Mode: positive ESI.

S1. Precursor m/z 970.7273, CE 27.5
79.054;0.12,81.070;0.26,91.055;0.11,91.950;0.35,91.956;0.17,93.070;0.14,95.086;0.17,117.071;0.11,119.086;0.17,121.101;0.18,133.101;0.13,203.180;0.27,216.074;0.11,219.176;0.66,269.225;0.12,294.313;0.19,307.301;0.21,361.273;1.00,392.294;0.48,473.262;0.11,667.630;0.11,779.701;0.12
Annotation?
Low-mass fragments fit 133.101 C10H13+, 119.086 C9H11+, 117.071 C9H9+, 95.086 C7H11+, 93.070 C7H9+, 91.055 C7H7+, 81.070 C6H9+, 79.054 C6H7+. Observed at 15.5 min.

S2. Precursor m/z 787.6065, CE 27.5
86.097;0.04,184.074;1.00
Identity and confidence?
Ion formula C44H85NO8P+; adduct and structure open. The selected precursor is its M+1 isotope peak. The spectrum may be mixed. Observed at 15.5 min.

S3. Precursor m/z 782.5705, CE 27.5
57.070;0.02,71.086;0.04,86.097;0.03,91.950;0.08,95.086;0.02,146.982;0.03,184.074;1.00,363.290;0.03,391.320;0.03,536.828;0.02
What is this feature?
Tentative composition C44H81NO8P+. Class: Glycerophospholipids. Observed at 15.5 min.
Peak formulas, by exact mass: 184.074: C5H15NO4P+

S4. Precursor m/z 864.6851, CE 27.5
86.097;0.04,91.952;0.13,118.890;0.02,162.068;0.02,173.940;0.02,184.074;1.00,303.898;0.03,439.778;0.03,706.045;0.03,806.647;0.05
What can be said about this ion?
Tentative composition C51H95NO7P+. Observed at 15.5 min.
Peak formulas, by exact mass: 184.074: C5H15NO4P+ | 806.647: C48H89NO6P+

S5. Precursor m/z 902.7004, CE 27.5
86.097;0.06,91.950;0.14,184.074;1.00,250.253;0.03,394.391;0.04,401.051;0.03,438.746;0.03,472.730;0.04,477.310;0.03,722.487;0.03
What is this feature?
Probably PC O-46:7, C54H96NO7P, as [M+H]+. Observed at 15.5 min.
Peak formulas, by exact mass: 86.097: C5H12N+ | 184.074: C5H15NO4P+

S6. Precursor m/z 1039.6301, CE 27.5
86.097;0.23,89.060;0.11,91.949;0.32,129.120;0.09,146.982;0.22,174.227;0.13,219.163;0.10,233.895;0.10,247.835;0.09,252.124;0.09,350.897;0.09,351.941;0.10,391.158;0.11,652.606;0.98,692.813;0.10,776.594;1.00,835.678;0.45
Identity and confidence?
Low-mass fragments fit 89.060 C4H9O2+, 86.097 C5H12N+. Possible markers: 86.097 (leucine or isoleucine immonium). Observed at 15.5 min.

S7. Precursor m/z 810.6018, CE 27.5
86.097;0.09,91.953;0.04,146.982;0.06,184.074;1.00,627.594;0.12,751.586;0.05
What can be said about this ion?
C46H85NO8P+; most likely C46H84NO8P as [M+H]+. No structure assigned. Class: Glycerophospholipids. Observed at 15.6 min.
Peak formulas, by exact mass: 86.097: C5H12N+ | 184.074: C5H15NO4P+ | 627.594: C39H79O5+

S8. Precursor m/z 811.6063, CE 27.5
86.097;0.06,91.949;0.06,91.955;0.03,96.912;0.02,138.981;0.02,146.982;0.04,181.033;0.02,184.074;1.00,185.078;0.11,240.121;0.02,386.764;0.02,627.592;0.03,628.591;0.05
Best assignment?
Probably PC 38:4, C46H84NO8P, as [M+H]+. The selected precursor is its M+1 isotope peak. Observed at 15.6 min.

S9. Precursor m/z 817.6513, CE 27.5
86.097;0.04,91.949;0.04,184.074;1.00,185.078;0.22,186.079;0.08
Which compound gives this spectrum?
[M+H]+ of PC 38:1, C46H90NO8P. The selected precursor is its M+1 isotope peak. The spectrum may be mixed. Observed at 15.6 min.

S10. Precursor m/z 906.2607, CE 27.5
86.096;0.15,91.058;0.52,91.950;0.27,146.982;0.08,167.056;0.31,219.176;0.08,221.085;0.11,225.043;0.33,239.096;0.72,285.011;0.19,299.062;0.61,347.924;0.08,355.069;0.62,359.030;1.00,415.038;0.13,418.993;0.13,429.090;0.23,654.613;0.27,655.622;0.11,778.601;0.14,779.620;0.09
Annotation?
Reads as siloxane background ion. Observed at 15.6 min.

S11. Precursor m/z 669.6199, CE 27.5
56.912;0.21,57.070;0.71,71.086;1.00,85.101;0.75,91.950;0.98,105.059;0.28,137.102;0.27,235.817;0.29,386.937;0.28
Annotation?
Low-mass fragments fit 85.101 C6H13+, 71.086 C5H11+, 57.070 C4H9+. Observed at 15.6 min.

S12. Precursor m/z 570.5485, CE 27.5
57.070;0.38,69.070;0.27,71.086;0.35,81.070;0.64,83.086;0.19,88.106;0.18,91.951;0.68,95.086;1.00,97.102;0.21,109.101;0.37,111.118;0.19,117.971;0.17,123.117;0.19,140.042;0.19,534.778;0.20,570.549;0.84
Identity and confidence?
Low-mass fragments fit 123.117 C9H15+, 111.118 C8H15+, 109.101 C8H13+, 97.102 C7H13+, 95.086 C7H11+, 83.086 C6H11+, 81.070 C6H9+, 71.086 C5H11+, 69.070 C5H9+, 57.070 C4H9+. Observed at 15.6 min.

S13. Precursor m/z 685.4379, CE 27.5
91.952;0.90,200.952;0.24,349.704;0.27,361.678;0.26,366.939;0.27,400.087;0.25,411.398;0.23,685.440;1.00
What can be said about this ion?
Ion formula C42H63NaO4P+; adduct and structure open. Another ion of the same compound would help confirm this. Some main peaks are unassigned, so the spectrum may be mixed. Observed at 15.6 min.

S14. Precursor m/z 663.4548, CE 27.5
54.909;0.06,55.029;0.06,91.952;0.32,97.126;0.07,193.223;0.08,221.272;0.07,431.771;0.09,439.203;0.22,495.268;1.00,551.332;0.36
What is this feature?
Tentatively Tris(2,4-di-tert-butylphenyl)phosphate, CC(C)(C)c1ccc(OP(=O)(Oc2ccc(C(C)(C)C)cc2C(C)(C)C)Oc2ccc(C(C)(C)C)cc2C(C)(C)C)c(C(C)(C)C)c1 (C42H63O4P, [M+H]+). This scan alone may not settle the call. Observed at 15.6 min.
Peak formulas, by exact mass: 439.203: C26H32O4P+ | 495.268: C30H40O4P+ | 551.332: C34H48O4P+
Candidates for C42H63O4P [M+H]+, with the chance of each: Tris(2,4-di-tert-butylphenyl)phosphate, CC(C)(C)c1ccc(OP(=O)(Oc2ccc(C(C)(C)C)cc2C(C)(C)C)Oc2ccc(C(C)(C)C)cc2C(C)(C)C)c(C(C)(C)C)c1, p=0.64 | tris(3,5-ditert-butylphenyl) phosphate, CC(C)(C)c1cc(OP(=O)(Oc2cc(C(C)(C)C)cc(C(C)(C)C)c2)Oc2cc(C(C)(C)C)cc(C(C)(C)C)c2)cc(C(C)(C)C)c1, p=0.06 | not listed, p=0.30

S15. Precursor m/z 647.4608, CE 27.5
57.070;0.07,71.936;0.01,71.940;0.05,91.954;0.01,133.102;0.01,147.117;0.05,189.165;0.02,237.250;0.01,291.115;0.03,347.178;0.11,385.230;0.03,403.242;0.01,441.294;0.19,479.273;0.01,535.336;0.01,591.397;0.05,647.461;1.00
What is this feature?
Tentatively Irgafos 168, CC(C)(C)c1ccc(OP(Oc2ccc(C(C)(C)C)cc2C(C)(C)C)Oc2ccc(C(C)(C)C)cc2C(C)(C)C)c(C(C)(C)C)c1 (C42H63O3P, [M+H]+). Class: Benzene and substituted derivatives. Observed at 15.7 min.
Peak formulas, by exact mass: 57.070: C4H9+ | 147.117: C11H15+ | 189.165: C14H21+ | 291.115: C16H20O3P+ | 403.242: C24H36O3P+ | 479.273: C30H40O3P+ | 535.336: C34H48O3P+ | 591.397: C38H56O3P+ | 647.461: precursor
Candidates for C42H63O3P [M+H]+, with the chance of each: Irgafos 168, CC(C)(C)c1ccc(OP(Oc2ccc(C(C)(C)C)cc2C(C)(C)C)Oc2ccc(C(C)(C)C)cc2C(C)(C)C)c(C(C)(C)C)c1, p=0.60 | tris(3,5-ditert-butylphenyl) phosphite, CC(C)(C)c1cc(OP(Oc2cc(C(C)(C)C)cc(C(C)(C)C)c2)Oc2cc(C(C)(C)C)cc(C(C)(C)C)c2)cc(C(C)(C)C)c1, p=0.07 | not listed, p=0.33

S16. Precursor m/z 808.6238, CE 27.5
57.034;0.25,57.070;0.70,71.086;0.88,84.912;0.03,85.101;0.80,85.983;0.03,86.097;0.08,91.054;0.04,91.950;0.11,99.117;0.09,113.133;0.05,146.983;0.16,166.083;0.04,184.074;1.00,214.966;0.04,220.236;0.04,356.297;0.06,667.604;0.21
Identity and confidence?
Mass differences fit C2H8NO4P to 667.604. Low-mass fragments fit 113.133 C8H17+, 99.117 C7H15+, 86.097 C5H12N+, 85.101 C6H13+, 71.086 C5H11+, 57.070 C4H9+, 57.034 C3H5O+. Observed at 15.7 min.

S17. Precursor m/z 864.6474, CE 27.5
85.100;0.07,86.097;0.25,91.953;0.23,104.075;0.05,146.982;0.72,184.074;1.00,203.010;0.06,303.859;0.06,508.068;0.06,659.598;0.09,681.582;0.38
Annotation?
A weak lead: PC 42:5, C50H90NO8P, [M+H]+. Observed at 15.7 min.
Peak formulas, by exact mass: 85.100: C6H13+ | 86.097: C5H12N+ | 184.074: C5H15NO4P+ | 203.010: C7H8O5P+ | 659.598: C43H79O4+

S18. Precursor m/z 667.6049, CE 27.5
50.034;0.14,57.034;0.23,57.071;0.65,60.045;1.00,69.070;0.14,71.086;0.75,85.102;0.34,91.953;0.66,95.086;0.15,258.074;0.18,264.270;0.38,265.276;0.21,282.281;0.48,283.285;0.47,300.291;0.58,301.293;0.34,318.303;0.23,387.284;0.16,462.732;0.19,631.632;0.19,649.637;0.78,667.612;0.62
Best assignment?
Low-mass fragments fit 95.086 C7H11+, 85.102 C6H13+, 71.086 C5H11+, 69.070 C5H9+, 60.045 C2H6NO+, 57.071 C4H9+, 57.034 C3H5O+. The spectrum may be mixed. Observed at 15.7 min.

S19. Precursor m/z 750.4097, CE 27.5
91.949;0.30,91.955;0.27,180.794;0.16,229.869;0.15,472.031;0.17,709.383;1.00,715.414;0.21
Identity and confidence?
Candidate ion formulas, none certain: C46H60N3O2S2+ 0.13. Observed at 15.7 min.

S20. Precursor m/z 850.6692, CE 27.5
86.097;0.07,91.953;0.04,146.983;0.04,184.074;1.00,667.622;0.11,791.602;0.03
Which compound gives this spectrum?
Probably PC O-42:5, C50H92NO7P, as [M+H]+. Observed at 15.7 min.
Peak formulas, by exact mass: 86.097: C5H12N+ | 184.074: C5H15NO4P+

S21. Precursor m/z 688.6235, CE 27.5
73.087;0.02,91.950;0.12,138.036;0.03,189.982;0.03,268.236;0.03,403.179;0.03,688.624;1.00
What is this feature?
Ion formula C42H83NNaO4+; adduct and structure open. Another ion of the same compound would help confirm this. Observed at 15.7 min.

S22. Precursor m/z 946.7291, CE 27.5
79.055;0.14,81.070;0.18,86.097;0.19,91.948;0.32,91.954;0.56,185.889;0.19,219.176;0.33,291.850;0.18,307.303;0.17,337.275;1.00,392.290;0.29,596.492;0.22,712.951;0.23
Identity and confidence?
Low-mass fragments fit 86.097 C5H12N+, 81.070 C6H9+, 79.055 C6H7+. Possible markers: 86.097 (leucine or isoleucine immonium). Observed at 15.8 min.

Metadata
Sample origin: Mus musculus
Acquired on: Thermo Q Exactive Orbitrap
Sample metadata: medium: high-fat diet; material: blood plasma; treatment: vehicle; chromatography: Reversed phase; Thermo Acclaim C30 (150 x 2.1mm,3um); sample source: Plasma; diet: HFD
Project: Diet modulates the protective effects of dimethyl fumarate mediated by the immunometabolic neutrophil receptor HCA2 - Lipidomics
